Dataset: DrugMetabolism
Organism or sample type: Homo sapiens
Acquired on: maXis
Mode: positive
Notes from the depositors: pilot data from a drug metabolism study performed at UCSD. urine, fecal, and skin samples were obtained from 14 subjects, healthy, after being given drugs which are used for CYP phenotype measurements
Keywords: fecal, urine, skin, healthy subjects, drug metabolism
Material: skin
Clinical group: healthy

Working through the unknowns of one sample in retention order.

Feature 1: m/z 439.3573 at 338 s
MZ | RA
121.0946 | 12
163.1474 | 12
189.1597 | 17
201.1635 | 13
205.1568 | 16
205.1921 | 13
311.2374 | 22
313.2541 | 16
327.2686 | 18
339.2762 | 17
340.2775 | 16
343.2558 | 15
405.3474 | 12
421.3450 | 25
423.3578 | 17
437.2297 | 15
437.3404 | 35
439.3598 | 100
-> Main product ions: 421.3450 C30H45O+, 311.2374 C22H31O+. Ion formula C30H47O2+; adduct and structure open.

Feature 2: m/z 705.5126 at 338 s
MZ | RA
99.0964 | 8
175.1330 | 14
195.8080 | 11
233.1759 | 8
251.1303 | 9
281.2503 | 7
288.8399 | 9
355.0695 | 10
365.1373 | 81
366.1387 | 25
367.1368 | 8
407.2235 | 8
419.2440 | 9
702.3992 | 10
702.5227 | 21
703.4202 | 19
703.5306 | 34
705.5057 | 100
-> Ion formula probably C36H74NaO11+. Another ion of the same compound would help confirm this.

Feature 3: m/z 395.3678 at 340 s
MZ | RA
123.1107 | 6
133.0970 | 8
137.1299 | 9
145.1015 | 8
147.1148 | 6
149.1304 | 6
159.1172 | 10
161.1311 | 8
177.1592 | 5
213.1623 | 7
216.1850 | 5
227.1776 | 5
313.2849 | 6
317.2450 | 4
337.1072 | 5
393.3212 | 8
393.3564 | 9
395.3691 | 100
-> Ion formula probably C29H47+. A better scan would help confirm this.

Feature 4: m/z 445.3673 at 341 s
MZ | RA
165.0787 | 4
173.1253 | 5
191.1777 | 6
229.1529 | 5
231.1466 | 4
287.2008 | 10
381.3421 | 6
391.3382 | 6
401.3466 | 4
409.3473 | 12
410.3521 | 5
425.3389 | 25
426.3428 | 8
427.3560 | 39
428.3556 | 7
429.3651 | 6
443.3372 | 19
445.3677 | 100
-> Assigned ions: 427.3560 C29H47O2+, 409.3473 C29H45O+. Ion formula probably C29H49O3+.

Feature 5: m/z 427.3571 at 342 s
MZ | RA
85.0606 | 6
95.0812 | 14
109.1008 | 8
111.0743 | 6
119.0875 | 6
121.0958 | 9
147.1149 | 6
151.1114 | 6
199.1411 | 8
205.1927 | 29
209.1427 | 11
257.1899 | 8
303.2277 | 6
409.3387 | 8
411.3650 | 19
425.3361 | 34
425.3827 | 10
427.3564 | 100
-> Ion formula probably C29H47O2+.

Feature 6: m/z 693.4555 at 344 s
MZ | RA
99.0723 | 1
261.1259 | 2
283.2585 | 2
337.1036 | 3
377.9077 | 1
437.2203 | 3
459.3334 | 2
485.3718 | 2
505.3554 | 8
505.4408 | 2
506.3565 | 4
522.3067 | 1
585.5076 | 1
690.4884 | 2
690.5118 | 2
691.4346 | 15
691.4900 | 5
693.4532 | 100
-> Ion formula C37H66NaO10+; adduct and structure open. Another ion of the same compound would help confirm this.

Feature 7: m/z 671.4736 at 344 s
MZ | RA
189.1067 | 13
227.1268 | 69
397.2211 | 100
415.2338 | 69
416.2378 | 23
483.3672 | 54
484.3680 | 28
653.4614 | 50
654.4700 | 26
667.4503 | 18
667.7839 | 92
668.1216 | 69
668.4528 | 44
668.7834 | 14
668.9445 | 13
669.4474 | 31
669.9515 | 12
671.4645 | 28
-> Ion formula probably C37H67O10+.

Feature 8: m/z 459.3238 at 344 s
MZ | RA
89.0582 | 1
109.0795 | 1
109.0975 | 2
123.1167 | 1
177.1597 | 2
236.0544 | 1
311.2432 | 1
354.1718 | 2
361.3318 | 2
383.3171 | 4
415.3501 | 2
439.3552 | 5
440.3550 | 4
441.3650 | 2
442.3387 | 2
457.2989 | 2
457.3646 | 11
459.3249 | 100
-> Ion formula probably C30H44NaO2+. Another ion of the same compound would help confirm this.

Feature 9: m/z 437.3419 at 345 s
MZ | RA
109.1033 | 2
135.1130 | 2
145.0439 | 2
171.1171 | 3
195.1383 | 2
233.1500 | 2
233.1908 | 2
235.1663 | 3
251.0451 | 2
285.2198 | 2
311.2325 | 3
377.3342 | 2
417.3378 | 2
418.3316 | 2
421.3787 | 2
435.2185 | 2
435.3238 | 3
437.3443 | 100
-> Ion formula probably C30H45O2+. A better scan would help confirm this.

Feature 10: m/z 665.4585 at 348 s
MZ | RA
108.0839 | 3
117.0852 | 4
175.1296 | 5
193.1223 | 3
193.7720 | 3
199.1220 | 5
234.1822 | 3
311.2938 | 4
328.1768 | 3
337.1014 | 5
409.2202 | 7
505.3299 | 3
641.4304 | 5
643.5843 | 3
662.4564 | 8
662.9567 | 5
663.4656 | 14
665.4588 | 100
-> Ion formula C36H66NaO9+; adduct and structure open. Another ion of the same compound would help confirm this.

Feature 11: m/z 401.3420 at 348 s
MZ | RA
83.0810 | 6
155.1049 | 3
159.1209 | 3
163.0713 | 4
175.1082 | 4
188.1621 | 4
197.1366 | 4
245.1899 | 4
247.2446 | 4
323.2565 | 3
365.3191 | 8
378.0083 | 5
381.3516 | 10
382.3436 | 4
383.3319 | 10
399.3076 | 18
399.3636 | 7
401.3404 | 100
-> Ion formula probably C27H45O2+.

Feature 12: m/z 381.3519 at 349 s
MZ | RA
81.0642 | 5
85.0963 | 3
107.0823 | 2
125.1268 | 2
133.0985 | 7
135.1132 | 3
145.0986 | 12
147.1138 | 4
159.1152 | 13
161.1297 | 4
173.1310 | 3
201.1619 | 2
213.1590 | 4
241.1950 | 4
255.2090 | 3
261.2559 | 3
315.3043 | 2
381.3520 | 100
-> Ion formula probably C28H45+. A better scan would help confirm this.

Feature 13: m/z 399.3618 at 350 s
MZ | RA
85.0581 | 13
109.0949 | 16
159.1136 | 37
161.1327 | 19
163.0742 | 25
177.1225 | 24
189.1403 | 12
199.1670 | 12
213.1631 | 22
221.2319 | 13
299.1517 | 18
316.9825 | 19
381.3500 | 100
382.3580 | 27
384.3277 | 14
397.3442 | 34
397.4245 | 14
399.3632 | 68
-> Peaks explained: 381.3500 C28H45+, 213.1631 C16H21+, 161.1327 C12H17+. Ion formula probably C28H47O+.

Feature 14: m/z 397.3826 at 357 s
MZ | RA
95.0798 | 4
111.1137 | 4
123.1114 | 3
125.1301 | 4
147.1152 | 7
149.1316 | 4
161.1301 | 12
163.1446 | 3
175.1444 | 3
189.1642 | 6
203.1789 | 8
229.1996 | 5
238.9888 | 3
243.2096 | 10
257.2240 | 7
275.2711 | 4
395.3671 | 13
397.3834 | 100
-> Ion formula C29H49+; adduct and structure open.

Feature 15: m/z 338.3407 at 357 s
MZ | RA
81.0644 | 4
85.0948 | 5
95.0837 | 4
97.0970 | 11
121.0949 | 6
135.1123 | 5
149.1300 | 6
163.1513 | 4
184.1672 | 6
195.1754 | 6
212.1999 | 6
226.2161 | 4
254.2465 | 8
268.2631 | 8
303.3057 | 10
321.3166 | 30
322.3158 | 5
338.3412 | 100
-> Probably FA 22:1 amide, C22H43NO, as [M+H]+.

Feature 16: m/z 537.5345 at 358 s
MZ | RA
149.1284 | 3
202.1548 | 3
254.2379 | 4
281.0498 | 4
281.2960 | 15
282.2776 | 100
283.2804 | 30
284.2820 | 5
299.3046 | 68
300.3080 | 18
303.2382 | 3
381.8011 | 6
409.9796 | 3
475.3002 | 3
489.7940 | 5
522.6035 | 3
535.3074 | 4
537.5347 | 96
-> [M+H]+ of C34H68N2O2; a weak lead is N-[2-(hexadecanoylamino)ethyl]hexadecanamide, CCCCCCCCCCCCCCCC(=O)NCCNC(=O)CCCCCCCCCCCCCCC or something close to it. A better scan would help confirm this.
Possible structures for C34H68N2O2 [M+H]+ (probability): N-[2-(hexadecanoylamino)ethyl]hexadecanamide, CCCCCCCCCCCCCCCC(=O)NCCNC(=O)CCCCCCCCCCCCCCC, p=0.62; other, p=0.38

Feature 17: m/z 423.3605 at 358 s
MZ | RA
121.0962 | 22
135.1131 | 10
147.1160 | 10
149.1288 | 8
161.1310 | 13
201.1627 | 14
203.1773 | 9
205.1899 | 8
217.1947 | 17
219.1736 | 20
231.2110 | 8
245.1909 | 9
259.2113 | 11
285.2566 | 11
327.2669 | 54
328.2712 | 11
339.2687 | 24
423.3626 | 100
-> Ion C30H47O+, likely [M+H]+ of C30H46O; structure open.

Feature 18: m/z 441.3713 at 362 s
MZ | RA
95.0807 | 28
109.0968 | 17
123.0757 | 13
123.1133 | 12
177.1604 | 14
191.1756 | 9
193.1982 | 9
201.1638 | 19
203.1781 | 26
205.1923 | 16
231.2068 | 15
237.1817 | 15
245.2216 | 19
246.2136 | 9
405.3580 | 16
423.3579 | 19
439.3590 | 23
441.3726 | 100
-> Ion formula probably C30H49O2+.

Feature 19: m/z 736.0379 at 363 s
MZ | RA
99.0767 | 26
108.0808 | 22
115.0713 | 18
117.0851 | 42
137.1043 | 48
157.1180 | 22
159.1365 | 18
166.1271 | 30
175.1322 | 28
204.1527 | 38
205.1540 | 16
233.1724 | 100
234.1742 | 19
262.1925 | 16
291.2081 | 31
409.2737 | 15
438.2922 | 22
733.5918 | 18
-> Small ions: 108.0808 C7H10N+.

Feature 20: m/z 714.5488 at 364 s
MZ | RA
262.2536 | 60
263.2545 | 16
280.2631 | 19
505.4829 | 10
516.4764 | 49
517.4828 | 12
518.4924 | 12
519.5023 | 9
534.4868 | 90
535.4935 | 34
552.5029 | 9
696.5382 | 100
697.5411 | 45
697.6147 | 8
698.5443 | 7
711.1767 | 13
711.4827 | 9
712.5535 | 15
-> A weak lead: HexCer 34:2;O3, C40H75NO9, [M+H]+.

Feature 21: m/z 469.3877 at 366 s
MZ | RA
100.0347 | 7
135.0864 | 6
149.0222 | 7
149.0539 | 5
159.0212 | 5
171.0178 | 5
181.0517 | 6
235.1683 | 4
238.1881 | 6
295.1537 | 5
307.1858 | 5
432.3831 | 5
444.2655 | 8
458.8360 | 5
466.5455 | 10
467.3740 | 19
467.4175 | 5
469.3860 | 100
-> Ion formula probably C26H54NaO5+. Another ion of the same compound would help confirm this.

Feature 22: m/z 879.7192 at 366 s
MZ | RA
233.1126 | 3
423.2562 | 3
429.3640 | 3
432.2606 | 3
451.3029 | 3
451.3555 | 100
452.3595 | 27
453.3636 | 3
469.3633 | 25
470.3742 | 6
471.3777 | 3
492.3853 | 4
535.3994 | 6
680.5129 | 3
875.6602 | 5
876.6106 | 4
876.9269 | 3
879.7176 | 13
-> Ion formula probably C58H96NaO4+. Likely class: Steroids and steroid derivatives.

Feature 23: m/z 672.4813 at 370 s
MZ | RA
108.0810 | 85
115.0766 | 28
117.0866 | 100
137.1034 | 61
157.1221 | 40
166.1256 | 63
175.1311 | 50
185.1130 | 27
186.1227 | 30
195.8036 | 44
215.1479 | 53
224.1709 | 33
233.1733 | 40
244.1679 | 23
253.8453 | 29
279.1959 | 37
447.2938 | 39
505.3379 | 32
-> Small ions: 115.0766 C6H11O2+, 108.0810 C7H10N+.

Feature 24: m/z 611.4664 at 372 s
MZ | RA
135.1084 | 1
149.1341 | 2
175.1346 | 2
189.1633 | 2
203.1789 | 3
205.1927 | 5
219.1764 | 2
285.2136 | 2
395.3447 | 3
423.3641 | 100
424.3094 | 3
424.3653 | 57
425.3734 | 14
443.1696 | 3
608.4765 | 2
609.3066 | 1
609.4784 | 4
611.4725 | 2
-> Main product ions: 425.3734 C30H49O+, 423.3641 C30H47O+, 205.1927 C15H25+. Ion C39H63O5+, likely [M+H]+ of C39H62O5; structure open.

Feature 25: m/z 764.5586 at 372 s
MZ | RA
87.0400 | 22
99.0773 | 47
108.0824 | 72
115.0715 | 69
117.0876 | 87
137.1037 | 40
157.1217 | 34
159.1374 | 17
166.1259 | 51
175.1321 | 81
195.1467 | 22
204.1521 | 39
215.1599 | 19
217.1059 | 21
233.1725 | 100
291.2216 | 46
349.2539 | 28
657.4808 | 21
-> Ion formula probably C42H79NNaO9+. Another ion of the same compound would help confirm this.
